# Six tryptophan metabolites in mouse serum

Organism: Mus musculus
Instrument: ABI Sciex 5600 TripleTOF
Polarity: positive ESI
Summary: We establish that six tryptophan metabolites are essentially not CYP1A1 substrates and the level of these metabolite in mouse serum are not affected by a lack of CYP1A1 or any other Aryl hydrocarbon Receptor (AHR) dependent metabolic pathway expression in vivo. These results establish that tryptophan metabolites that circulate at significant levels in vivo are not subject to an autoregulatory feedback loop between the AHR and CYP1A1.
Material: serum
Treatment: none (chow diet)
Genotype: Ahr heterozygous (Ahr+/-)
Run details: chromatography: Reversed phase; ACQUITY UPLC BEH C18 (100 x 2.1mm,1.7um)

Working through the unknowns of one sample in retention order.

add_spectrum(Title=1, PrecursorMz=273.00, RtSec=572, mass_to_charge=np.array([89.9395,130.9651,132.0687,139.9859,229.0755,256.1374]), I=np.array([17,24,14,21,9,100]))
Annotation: Likely inorganic or metal-containing ion. A better scan would help confirm this.

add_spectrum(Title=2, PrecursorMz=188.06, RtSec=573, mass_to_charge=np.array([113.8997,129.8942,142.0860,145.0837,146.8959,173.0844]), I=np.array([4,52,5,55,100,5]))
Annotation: Likely inorganic or metal-containing ion. A better scan would help confirm this.

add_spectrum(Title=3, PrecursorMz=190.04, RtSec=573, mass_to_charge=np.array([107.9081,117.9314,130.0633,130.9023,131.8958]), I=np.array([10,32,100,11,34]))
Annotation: Likely inorganic or metal-containing ion. A better scan would help confirm this.

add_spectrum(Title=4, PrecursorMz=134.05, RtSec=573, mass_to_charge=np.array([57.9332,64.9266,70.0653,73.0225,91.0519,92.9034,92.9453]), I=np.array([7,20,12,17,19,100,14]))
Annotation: Likely inorganic or metal-containing ion. A better scan would help confirm this.

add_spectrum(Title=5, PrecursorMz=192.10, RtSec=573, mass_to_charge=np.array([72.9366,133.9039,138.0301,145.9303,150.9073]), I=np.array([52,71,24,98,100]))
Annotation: Likely inorganic or metal-containing ion. A better scan would help confirm this.

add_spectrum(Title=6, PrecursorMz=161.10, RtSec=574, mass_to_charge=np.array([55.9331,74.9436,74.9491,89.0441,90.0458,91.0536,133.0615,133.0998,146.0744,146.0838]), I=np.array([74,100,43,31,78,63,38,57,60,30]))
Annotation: Likely inorganic or metal-containing ion. A better scan would help confirm this.

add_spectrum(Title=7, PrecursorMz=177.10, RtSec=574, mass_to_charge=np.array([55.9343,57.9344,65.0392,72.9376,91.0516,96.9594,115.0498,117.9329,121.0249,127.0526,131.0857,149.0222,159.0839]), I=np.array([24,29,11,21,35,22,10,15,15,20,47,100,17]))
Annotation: Likely inorganic or metal-containing ion. A better scan would help confirm this.

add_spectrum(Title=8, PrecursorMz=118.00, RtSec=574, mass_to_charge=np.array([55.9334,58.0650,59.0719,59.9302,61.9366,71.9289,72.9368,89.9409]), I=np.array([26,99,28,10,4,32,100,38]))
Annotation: Likely inorganic or metal-containing ion.

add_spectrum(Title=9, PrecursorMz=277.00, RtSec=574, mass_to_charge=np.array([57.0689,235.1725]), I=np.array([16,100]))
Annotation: Likely inorganic or metal-containing ion. A better scan would help confirm this.

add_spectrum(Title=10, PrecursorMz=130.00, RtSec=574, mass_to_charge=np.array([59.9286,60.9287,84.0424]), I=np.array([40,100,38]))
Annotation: Likely inorganic or metal-containing ion. A better scan would help confirm this.

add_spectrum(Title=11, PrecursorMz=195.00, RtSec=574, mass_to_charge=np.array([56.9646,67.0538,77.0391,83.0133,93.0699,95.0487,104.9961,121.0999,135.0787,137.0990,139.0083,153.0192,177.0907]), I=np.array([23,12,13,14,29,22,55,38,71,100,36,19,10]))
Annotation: Unassigned.

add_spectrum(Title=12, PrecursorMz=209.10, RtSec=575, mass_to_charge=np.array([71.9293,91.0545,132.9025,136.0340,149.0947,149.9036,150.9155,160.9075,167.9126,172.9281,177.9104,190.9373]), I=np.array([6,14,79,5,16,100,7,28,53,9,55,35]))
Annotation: Likely inorganic or metal-containing ion.

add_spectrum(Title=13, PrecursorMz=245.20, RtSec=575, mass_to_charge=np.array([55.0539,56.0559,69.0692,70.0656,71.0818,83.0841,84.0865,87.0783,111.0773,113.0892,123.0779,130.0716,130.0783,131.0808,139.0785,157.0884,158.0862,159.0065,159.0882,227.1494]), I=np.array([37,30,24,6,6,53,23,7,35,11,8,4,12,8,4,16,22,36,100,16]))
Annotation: Likely inorganic or metal-containing ion. A better scan would help confirm this.

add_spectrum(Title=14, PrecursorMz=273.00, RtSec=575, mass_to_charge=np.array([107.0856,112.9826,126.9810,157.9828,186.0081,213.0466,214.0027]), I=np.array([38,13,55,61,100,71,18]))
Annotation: Likely inorganic or metal-containing ion. A better scan would help confirm this.

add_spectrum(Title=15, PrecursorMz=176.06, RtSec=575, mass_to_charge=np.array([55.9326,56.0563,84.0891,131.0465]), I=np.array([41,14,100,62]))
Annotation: Likely inorganic or metal-containing ion. A better scan would help confirm this.

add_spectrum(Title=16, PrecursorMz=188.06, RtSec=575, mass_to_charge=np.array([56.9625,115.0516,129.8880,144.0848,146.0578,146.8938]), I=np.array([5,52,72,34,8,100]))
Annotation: Likely inorganic or metal-containing ion. A better scan would help confirm this.

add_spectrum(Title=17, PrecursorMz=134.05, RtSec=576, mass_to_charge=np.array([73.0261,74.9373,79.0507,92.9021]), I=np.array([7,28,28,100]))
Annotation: Likely inorganic or metal-containing ion. A better scan would help confirm this.

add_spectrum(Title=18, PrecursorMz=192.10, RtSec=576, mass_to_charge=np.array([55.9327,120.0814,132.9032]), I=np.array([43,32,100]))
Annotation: Likely inorganic or metal-containing ion. A better scan would help confirm this.

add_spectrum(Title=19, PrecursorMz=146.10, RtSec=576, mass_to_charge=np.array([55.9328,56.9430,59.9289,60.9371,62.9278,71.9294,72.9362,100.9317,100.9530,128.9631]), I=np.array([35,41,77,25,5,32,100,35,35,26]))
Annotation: Likely inorganic or metal-containing ion.

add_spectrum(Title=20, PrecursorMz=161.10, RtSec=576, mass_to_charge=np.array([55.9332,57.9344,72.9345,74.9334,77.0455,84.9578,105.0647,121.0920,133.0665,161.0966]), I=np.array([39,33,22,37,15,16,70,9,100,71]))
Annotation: Likely inorganic or metal-containing ion. A better scan would help confirm this.

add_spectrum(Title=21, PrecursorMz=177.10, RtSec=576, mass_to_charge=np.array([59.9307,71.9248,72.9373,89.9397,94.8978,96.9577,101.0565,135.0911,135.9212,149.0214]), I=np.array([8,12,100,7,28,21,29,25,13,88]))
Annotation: Likely inorganic or metal-containing ion. A better scan would help confirm this.

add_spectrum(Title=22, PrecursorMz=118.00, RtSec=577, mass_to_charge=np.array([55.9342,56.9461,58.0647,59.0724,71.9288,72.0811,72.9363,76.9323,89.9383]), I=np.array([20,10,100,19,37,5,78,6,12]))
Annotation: Likely inorganic or metal-containing ion.
